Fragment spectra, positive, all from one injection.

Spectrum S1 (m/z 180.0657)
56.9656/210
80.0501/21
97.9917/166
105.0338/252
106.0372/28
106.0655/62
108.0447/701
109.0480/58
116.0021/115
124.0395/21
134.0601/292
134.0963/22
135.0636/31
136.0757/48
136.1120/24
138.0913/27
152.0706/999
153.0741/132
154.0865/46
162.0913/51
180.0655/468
Ion C9H10NO3+, likely [M+H]+ of C9H9NO3; structure open. It comes off at 25.6 min.
Peak formulas, by exact mass: 180.0655 C9H10NO3+ (precursor) | 152.0706 C8H10NO2+ (CO lost) | 136.0757 C8H10NO+ (CO2 lost) | 134.0601 C8H8NO+ (CH2O2 lost) | 108.0447 C6H6NO+ (C3H4O2 lost) | 106.0655 C7H8N+ (C2H2O3 lost) | 105.0338 C7H5O+ (C2H5NO2 lost)

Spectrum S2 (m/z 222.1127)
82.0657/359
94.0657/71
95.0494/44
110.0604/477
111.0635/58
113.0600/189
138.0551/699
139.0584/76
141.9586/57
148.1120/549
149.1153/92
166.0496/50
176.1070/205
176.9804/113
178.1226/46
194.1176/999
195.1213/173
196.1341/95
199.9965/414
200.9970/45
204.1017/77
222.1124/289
Ion C12H16NO3+, likely [M+H]+ of C12H15NO3; structure open. It comes off at 25.6 min.
Peak formulas, by exact mass: 222.1124 C12H16NO3+ (precursor) | 204.1017 C12H14NO2+ (H2O lost) | 194.1176 C11H16NO2+ (CO lost) | 178.1226 C11H16NO+ (CO2 lost) | 176.1070 C11H14NO+ (CH2O2 lost) | 166.0496 C8H8NO3+ (C4H8 lost) | 148.1120 C10H14N+ (C2H2O3 lost) | 138.0551 C7H8NO2+ (C5H8O lost) | 113.0600 C6H9O2+ | 110.0604 C6H8NO+ | 95.0494 C6H7O+ | 94.0657 C6H8N+ | 82.0657 C5H8N+

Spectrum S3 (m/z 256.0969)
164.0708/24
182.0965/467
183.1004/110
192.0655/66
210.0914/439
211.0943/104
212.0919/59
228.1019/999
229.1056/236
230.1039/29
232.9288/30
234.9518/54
Ion formula probably C15H14NO3+. It comes off at 25.6 min.
Peak formulas, by exact mass: 228.1019 C14H14NO2+ (CO lost) | 210.0914 C14H12NO+ (CH2O2 lost) | 192.0655 C10H10NO3+ (C5H4 lost) | 182.0965 C13H12N+ (C2H2O3 lost)

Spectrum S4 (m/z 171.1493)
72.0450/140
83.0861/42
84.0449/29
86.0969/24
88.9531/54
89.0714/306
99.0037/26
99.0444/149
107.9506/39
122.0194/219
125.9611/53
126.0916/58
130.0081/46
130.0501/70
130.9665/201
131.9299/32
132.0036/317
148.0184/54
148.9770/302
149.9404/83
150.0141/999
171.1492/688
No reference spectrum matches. No confident formula. By mass alone: 126.0916 C7H12NO+, 89.0714 C3H9N2O+, 72.0450 C3H6NO+. It comes off at 25.7 min.

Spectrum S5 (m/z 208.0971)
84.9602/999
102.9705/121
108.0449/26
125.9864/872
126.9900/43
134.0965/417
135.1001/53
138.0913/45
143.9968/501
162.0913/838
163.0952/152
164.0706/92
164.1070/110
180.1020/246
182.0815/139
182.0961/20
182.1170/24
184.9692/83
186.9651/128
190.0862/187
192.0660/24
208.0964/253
Ion C11H14NO3+, likely [M+H]+ of C11H13NO3; structure open. Much of the strong signal is not assigned to this ion. It comes off at 25.7 min.

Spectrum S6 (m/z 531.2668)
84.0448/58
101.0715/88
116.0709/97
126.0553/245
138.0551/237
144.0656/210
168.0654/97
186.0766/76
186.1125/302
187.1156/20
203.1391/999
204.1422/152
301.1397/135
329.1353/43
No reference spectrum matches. No confident formula. By mass alone: 144.0656 C6H10NO3+, 138.0551 C7H8NO2+, 126.0553 C6H8NO2+, 116.0709 C5H10NO2+, 101.0715 C4H9N2O+, 84.0448 C4H6NO+. It comes off at 25.7 min.

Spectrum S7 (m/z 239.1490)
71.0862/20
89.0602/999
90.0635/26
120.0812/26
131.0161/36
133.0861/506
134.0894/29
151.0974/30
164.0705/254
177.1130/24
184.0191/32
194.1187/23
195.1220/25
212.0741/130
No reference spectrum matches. No confident formula. By mass alone: 133.0861 C6H13O3+, 89.0602 C4H9O2+. It comes off at 25.7 min.

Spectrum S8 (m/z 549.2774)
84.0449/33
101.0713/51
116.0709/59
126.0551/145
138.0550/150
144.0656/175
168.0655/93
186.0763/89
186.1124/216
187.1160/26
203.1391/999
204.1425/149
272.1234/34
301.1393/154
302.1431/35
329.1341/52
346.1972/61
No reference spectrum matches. No confident formula. By mass alone: 144.0656 C6H10NO3+, 126.0551 C6H8NO2+, 116.0709 C5H10NO2+, 101.0713 C4H9N2O+. It comes off at 25.7 min.

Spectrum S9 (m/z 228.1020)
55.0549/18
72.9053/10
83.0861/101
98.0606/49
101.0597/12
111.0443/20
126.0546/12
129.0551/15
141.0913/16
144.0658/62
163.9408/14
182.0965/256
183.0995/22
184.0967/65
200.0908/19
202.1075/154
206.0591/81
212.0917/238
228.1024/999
Ion C14H14NO2+, likely [M+H]+ of C14H13NO2; structure open. It comes off at 25.7 min.

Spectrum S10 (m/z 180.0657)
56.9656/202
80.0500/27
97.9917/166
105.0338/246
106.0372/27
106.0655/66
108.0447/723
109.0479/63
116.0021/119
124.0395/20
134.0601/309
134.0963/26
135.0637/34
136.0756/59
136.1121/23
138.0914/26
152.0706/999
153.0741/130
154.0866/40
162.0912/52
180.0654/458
Ion C9H10NO3+, likely [M+H]+ of C9H9NO3; structure open. It comes off at 25.7 min.
Peak formulas, by exact mass: 180.0654 C9H10NO3+ (precursor) | 152.0706 C8H10NO2+ (CO lost) | 136.0756 C8H10NO+ (CO2 lost) | 134.0601 C8H8NO+ (CH2O2 lost) | 108.0447 C6H6NO+ (C3H4O2 lost) | 106.0655 C7H8N+ (C2H2O3 lost) | 105.0338 C7H5O+ (C2H5NO2 lost)

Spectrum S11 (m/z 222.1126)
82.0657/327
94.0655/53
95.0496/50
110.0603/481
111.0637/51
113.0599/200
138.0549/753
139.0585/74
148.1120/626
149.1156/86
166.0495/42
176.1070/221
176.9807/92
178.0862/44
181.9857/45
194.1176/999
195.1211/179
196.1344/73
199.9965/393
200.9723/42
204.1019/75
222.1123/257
Ion C12H16NO3+, likely [M+H]+ of C12H15NO3; structure open. It comes off at 25.7 min.
Peak formulas, by exact mass: 222.1123 C12H16NO3+ (precursor) | 204.1019 C12H14NO2+ (H2O lost) | 194.1176 C11H16NO2+ (CO lost) | 178.0862 C10H12NO2+ (C2H4O lost) | 176.1070 C11H14NO+ (CH2O2 lost) | 166.0495 C8H8NO3+ (C4H8 lost) | 148.1120 C10H14N+ (C2H2O3 lost) | 138.0549 C7H8NO2+ (C5H8O lost) | 113.0599 C6H9O2+ | 110.0603 C6H8NO+ | 95.0496 C6H7O+ | 94.0655 C6H8N+ | 82.0657 C5H8N+

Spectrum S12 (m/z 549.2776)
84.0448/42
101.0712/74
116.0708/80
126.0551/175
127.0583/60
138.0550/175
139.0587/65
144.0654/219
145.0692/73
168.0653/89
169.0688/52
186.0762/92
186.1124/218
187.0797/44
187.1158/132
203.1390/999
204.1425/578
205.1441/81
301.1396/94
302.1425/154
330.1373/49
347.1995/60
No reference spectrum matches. No confident formula. By mass alone: 144.0654 C6H10NO3+, 126.0551 C6H8NO2+, 116.0708 C5H10NO2+, 101.0712 C4H9N2O+. It comes off at 25.7 min.

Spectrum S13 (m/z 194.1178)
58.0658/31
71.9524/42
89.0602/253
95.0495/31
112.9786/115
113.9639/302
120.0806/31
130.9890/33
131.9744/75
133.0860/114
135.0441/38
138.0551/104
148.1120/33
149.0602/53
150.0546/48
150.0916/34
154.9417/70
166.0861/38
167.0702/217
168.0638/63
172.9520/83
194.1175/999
Ion formula probably C11H16NO2+. It comes off at 25.7 min.

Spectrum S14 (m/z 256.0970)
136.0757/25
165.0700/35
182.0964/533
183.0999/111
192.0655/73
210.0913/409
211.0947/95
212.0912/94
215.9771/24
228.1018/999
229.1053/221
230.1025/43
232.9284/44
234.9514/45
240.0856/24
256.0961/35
Ion formula probably C15H14NO3+. It comes off at 25.7 min.
Peak formulas, by exact mass: 256.0961 C15H14NO3+ (precursor) | 228.1018 C14H14NO2+ (CO lost) | 210.0913 C14H12NO+ (CH2O2 lost) | 192.0655 C10H10NO3+ (C5H4 lost) | 182.0964 C13H12N+ (C2H2O3 lost)

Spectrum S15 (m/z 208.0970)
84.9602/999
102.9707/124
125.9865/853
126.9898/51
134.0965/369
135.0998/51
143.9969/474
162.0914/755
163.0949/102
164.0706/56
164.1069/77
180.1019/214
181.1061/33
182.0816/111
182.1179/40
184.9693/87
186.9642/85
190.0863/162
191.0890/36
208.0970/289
Ion C11H14NO3+, likely [M+H]+ of C11H13NO3; structure open. Much of the strong signal is not assigned to this ion. It comes off at 25.8 min.

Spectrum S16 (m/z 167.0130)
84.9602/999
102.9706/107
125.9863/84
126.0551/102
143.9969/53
Probably not a sample metabolite as such: calcium adduct ion, CaC5H7N2O2+. It comes off at 25.8 min.

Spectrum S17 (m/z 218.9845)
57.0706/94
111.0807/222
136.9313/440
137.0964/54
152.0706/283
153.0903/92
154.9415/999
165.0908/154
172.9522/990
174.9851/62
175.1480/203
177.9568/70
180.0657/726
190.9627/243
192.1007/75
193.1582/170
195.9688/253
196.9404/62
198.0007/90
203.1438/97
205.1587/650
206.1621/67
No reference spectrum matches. No confident formula. It comes off at 25.8 min.

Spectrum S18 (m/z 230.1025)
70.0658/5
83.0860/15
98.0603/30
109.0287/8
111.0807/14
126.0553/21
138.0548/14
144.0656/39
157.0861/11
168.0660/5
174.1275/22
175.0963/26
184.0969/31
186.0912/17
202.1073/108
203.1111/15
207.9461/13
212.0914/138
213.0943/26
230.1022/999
Ion formula probably C10H16NO5+. It comes off at 25.8 min.
Peak formulas, by exact mass: 230.1022 C10H16NO5+ (precursor) | 212.0914 C10H14NO4+ (H2O lost) | 202.1073 C9H16NO4+ (CO lost) | 184.0969 C9H14NO3+ (CH2O2 lost) | 175.0963 C8H15O4+ (C2HNO lost) | 157.0861 C8H13O3+ (C2H3NO2 lost) | 144.0656 C6H10NO3+ (C4H6O2 lost) | 138.0548 C7H8NO2+ (C3H8O3 lost) | 126.0553 C6H8NO2+ | 111.0807 C7H11O+ | 109.0287 C6H5O2+ | 98.0603 C5H8NO+ | 83.0860 C6H11+

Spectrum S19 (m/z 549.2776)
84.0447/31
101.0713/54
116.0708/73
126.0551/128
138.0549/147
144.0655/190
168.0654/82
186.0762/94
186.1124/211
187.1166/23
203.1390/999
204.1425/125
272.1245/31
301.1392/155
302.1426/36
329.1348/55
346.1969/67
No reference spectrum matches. No confident formula. By mass alone: 144.0655 C6H10NO3+, 126.0551 C6H8NO2+, 116.0708 C5H10NO2+, 101.0713 C4H9N2O+. It comes off at 25.8 min.

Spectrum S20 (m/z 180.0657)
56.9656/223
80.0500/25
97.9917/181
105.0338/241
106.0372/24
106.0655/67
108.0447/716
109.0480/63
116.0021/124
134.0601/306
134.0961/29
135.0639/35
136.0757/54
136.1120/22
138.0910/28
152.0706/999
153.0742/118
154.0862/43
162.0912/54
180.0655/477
Ion C9H10NO3+, likely [M+H]+ of C9H9NO3; structure open. It comes off at 25.8 min.
Peak formulas, by exact mass: 180.0655 C9H10NO3+ (precursor) | 152.0706 C8H10NO2+ (CO lost) | 136.0757 C8H10NO+ (CO2 lost) | 134.0601 C8H8NO+ (CH2O2 lost) | 108.0447 C6H6NO+ (C3H4O2 lost) | 106.0655 C7H8N+ (C2H2O3 lost) | 105.0338 C7H5O+ (C2H5NO2 lost)

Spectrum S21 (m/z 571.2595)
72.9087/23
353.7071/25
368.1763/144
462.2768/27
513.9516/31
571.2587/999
[M+H]+ of C32H34N4O6; best candidate, uncertain: Naldemedine, CC(C)(NC(=O)C1=C(O)C2Oc3c(O)ccc4c3C23CCN(CC2CC2)C(C4)C3(O)C1)c1nc(-c2ccccc2)no1. It comes off at 25.8 min.
Peak formulas, by exact mass: 571.2587 C32H35N4O6+ (precursor) | 368.1763 C24H22N3O+
Ranked candidates for C32H34N4O6 [M+H]+: Naldemedine, CC(C)(NC(=O)C1=C(O)C2Oc3c(O)ccc4c3C23CCN(CC2CC2)C(C4)C3(O)C1)c1nc(-c2ccccc2)no1 (0.68) | other (0.32)

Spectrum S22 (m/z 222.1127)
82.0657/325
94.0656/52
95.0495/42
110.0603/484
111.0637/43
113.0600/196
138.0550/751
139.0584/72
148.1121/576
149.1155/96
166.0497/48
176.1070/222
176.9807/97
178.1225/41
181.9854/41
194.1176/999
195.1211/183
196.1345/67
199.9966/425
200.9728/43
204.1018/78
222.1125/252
Ion C12H16NO3+, likely [M+H]+ of C12H15NO3; structure open. It comes off at 25.8 min.
Peak formulas, by exact mass: 222.1125 C12H16NO3+ (precursor) | 204.1018 C12H14NO2+ (H2O lost) | 194.1176 C11H16NO2+ (CO lost) | 178.1225 C11H16NO+ (CO2 lost) | 176.1070 C11H14NO+ (CH2O2 lost) | 166.0497 C8H8NO3+ (C4H8 lost) | 148.1121 C10H14N+ (C2H2O3 lost) | 138.0550 C7H8NO2+ (C5H8O lost) | 113.0600 C6H9O2+ | 110.0603 C6H8NO+ | 95.0495 C6H7O+ | 94.0656 C6H8N+ | 82.0657 C5H8N+

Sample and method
Source: Clostridium difficile
Mass spectrometer: UHPLC dionex 3000- qExactive Focus
Sample: material: peptidoglycan muropeptides from vegetative cells; medium: sporulation medium; time: 6 h exponential growth; strain: 630Δerm
Title: 2020 LCMS CdifficilePGs deacetylation
